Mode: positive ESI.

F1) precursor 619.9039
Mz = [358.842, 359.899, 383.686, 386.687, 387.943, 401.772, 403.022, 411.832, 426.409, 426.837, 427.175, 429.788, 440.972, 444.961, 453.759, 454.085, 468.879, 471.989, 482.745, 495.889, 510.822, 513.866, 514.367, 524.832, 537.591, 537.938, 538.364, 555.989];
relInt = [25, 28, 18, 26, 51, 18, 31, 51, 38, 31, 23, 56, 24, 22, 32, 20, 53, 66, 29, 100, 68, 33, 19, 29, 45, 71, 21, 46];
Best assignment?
Likely inorganic or metal-containing ion. RT 1846 s.

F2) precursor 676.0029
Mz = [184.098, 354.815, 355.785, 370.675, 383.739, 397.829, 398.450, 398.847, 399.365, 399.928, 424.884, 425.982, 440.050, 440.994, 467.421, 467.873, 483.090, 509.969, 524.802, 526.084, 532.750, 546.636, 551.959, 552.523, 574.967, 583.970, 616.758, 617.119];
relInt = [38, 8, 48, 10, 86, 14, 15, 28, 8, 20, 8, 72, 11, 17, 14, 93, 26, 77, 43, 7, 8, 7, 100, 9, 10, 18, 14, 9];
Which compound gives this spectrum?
Likely inorganic or metal-containing ion. RT 1846 s.

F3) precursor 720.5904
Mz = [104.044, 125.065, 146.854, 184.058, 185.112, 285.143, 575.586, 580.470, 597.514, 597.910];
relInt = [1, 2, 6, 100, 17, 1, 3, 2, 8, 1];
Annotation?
Best ion formula, uncertain: C40H83NO7P+. This scan alone may not settle the call. RT 1847 s.

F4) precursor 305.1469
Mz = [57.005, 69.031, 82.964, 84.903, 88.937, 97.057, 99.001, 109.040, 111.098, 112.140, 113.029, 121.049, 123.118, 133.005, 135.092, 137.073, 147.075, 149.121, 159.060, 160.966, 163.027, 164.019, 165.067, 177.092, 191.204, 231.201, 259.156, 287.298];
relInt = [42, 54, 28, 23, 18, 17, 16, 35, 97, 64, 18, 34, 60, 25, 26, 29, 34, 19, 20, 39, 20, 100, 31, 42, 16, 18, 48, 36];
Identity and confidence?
Best ion formula, uncertain: C14H22N2NaO4+. This ion alone may not settle the call. RT 1847 s.

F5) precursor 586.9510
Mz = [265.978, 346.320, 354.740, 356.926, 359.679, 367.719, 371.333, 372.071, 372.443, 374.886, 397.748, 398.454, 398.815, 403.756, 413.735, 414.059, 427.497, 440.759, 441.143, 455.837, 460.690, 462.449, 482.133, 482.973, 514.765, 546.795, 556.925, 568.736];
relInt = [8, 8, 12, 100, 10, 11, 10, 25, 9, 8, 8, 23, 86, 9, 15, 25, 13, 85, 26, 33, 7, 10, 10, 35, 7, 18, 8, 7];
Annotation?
Likely inorganic or metal-containing ion. RT 1847 s.

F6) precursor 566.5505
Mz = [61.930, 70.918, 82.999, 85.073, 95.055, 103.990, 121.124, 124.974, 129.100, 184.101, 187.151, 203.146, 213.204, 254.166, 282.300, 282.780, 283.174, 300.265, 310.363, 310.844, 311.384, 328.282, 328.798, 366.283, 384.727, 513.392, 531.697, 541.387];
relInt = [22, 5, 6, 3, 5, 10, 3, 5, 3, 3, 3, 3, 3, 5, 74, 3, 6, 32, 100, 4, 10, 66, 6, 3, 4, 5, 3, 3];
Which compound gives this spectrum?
Best ion formula, uncertain: C36H72NO3+. Some main peaks are unassigned, so the spectrum may be mixed. RT 1847 s.

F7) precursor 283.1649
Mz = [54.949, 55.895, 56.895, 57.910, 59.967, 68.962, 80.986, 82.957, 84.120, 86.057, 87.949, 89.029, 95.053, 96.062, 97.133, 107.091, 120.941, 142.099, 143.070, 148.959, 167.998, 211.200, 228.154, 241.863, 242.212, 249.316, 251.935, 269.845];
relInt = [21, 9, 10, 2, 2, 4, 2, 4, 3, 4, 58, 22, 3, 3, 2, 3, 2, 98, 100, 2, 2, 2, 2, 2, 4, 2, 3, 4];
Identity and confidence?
Best ion formula, uncertain: C14H23N2O4+. This scan alone may not settle the call. RT 1847 s.
Ranked candidates for C7H11NO2 [2M+H]+: 1-morpholin-4-ylprop-2-en-1-one, C=CC(=O)N1CCOCC1, p=0.24 | not listed, p=0.76
Peak assignments: 143.070: C7H11O3+

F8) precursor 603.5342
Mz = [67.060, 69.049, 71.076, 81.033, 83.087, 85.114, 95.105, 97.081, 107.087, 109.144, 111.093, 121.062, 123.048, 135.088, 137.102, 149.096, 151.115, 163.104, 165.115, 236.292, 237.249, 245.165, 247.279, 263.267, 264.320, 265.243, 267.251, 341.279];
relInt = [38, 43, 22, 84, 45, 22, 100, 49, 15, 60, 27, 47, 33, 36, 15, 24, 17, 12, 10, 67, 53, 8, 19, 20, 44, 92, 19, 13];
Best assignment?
The ion is C39H71O4+. This scan alone may not settle the call. RT 1847 s.

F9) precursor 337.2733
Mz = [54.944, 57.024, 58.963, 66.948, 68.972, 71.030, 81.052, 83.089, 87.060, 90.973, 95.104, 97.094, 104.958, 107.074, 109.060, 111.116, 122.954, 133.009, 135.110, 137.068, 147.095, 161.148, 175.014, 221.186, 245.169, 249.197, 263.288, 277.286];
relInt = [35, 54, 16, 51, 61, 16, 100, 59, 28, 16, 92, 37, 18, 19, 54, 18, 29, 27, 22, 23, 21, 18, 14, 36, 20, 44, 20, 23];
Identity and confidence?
No confident match or formula. RT 1847 s.

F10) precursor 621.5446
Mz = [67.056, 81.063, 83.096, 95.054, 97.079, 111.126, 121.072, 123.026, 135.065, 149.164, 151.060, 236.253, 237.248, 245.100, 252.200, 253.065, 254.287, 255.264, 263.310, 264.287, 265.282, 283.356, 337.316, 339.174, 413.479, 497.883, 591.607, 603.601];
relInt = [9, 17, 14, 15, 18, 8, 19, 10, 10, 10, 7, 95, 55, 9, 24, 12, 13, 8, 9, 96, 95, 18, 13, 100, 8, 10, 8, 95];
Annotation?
Best ion formula, uncertain: C39H73O5+. This ion alone may not settle the call. Some main peaks are unassigned, so the spectrum may be mixed. RT 1848 s.

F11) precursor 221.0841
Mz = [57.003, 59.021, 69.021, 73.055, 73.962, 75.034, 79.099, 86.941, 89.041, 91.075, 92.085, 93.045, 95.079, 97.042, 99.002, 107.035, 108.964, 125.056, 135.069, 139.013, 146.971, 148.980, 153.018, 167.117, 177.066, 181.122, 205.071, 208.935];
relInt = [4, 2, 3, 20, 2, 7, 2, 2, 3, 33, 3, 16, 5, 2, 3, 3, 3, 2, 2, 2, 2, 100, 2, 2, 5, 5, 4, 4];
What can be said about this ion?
No annotation. RT 1848 s.

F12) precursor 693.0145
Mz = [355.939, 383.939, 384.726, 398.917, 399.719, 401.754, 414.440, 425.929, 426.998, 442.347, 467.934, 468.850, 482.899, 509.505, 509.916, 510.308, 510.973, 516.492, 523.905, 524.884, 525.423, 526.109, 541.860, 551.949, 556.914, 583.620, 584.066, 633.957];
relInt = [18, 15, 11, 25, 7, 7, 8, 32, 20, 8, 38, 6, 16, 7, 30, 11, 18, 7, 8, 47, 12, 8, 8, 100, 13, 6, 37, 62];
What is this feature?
Likely inorganic or metal-containing ion. RT 1848 s.

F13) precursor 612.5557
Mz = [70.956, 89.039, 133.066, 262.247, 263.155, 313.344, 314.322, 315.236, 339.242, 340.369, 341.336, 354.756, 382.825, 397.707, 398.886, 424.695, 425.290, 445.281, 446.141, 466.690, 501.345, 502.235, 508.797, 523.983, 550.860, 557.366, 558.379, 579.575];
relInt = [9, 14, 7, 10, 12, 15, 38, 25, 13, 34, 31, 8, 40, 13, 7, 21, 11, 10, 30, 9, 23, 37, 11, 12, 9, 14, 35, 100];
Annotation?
Best ion formula, uncertain: C37H74NO5+. This scan alone may not settle the call. Some main peaks are unassigned, so the spectrum may be mixed. RT 1848 s.

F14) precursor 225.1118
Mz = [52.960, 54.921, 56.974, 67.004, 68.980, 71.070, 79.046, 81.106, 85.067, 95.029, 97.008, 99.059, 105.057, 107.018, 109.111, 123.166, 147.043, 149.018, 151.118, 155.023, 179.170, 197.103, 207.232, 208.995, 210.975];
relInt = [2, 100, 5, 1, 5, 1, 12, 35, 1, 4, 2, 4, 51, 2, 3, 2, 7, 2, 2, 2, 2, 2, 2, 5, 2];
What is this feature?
The ion is C12H17O4+. This scan alone may not settle the call. RT 1848 s.

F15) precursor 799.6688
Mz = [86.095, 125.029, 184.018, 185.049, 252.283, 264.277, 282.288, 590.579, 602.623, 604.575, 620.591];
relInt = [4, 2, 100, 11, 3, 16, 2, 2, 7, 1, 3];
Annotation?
Best ion formula, uncertain: C46H92N2O6P+. RT 1848 s.

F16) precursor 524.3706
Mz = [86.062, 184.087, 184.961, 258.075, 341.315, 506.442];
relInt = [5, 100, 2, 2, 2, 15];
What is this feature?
Best ion formula, uncertain: C26H55NO7P+. This scan alone may not settle the call. RT 1848 s.
Peak assignments: 184.087: C13H12O+•

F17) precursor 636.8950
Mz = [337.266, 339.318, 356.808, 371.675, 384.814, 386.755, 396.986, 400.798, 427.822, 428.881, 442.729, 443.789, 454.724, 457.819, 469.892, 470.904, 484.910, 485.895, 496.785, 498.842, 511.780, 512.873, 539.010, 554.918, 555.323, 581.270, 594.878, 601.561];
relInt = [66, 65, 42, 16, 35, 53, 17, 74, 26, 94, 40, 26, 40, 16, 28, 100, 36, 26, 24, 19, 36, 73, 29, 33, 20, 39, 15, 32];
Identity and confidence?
Likely inorganic or metal-containing ion. RT 1849 s.

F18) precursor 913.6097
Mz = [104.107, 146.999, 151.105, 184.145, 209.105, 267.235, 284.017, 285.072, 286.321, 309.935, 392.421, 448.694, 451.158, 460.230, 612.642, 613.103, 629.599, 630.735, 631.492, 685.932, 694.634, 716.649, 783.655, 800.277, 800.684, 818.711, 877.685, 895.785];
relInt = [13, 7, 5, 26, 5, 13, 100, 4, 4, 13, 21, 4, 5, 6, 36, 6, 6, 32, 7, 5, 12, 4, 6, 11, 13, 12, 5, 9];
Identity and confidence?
Best ion formula, uncertain: C52H91KO8P+. This ion alone may not settle the call. RT 1849 s.

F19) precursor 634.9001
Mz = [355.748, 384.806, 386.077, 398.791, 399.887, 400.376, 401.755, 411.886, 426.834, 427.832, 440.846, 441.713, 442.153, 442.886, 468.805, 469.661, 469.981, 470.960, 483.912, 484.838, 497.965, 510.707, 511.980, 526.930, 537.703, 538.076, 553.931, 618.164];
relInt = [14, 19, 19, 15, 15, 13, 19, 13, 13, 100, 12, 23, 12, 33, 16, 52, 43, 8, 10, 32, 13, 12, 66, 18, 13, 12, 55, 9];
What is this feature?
Likely inorganic or metal-containing ion. RT 1849 s.

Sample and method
Source: Homo sapiens
MS platform: Orbitrap Eclipse
Preparation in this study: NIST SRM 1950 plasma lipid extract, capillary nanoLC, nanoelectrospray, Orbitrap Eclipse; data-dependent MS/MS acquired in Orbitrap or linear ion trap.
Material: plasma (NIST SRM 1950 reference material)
Method: MS/MS in quadrupole linear ion trap
Project: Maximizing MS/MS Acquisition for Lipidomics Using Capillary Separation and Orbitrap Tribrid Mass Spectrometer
